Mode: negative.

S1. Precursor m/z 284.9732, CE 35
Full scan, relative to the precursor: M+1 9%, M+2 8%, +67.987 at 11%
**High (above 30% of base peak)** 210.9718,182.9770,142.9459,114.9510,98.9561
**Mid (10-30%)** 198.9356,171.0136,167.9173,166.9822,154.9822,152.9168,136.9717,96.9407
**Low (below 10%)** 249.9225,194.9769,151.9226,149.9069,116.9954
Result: Likely inorganic or metal-containing ion. Observed at 156 s.

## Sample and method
Source: Homo sapiens
Instrument: Thermo Orbitrap Fusion Lumos Tribrid
Preparation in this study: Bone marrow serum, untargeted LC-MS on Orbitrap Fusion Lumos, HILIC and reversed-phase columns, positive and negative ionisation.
Treatment: CD19 CAR T cell therapy
Clinical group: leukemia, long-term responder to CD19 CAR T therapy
Material: bone marrow serum
Time: day 28 after CAR T infusion
Method: reversed-phase negative
Dataset: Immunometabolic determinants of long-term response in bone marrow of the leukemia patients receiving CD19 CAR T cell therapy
